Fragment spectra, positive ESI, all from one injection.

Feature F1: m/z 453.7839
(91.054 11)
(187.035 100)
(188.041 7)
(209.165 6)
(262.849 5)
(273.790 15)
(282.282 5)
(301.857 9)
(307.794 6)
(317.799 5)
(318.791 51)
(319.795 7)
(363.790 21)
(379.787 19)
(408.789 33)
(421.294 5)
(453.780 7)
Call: Reads as inorganic or metal-containing ion.

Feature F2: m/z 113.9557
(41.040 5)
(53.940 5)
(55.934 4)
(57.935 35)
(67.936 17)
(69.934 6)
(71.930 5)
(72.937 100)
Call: Reads as inorganic or metal-containing ion.

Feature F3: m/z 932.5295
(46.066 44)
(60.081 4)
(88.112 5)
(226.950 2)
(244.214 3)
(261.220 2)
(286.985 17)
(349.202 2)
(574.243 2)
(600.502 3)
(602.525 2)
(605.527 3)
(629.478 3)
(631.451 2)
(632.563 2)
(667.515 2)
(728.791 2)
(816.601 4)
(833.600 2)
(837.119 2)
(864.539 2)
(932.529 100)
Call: Small ions: 88.112 C5H14N+, 60.081 C3H10N+, 46.066 C2H8N+. Formula: undetermined. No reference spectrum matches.

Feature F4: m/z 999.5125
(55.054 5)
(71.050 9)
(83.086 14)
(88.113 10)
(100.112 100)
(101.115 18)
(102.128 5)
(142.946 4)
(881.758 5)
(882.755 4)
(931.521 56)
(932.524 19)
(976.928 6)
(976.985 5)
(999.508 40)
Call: Small ions: 102.128 C6H16N+, 100.112 C6H14N+, 88.113 C5H14N+, 83.086 C6H11+, 71.050 C4H7O+. Formula: undetermined. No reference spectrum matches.

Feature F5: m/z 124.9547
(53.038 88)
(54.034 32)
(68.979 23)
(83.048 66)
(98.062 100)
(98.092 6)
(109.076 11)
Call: Formula: undetermined. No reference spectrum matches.

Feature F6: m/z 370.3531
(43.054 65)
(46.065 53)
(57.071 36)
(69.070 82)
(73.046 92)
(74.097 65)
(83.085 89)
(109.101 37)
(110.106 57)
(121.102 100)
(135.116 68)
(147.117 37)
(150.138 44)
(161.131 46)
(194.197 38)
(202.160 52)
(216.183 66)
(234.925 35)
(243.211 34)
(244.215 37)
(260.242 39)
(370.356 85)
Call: Small ions: 147.117 C11H15+, 121.102 C9H13+, 109.101 C8H13+, 83.085 C6H11+, 74.097 C4H12N+, 69.070 C5H9+, 57.071 C4H9+, 46.065 C2H8N+, 43.054 C3H7+. Formula: undetermined. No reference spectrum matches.

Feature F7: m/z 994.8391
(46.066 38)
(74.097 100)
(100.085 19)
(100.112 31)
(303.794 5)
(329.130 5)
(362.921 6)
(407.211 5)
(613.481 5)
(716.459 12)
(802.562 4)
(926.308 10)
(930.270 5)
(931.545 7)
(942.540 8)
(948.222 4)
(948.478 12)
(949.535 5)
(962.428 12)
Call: Small ions: 100.112 C6H14N+, 74.097 C4H12N+, 46.066 C2H8N+. Formula: undetermined. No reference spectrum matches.

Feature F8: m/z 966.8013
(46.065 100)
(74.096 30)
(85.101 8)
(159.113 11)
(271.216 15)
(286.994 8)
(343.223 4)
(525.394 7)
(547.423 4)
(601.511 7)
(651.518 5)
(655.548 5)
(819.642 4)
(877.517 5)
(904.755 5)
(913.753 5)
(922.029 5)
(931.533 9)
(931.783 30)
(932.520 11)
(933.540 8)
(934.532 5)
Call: Small ions: 85.101 C6H13+, 74.096 C4H12N+, 46.065 C2H8N+. Formula: undetermined. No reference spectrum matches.

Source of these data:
Species: Homo sapiens
Instrument: 6545 Q-TOF LC/MS
Dataset: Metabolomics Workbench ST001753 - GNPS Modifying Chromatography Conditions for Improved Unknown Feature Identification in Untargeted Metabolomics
Keywords: GNPS
Accession: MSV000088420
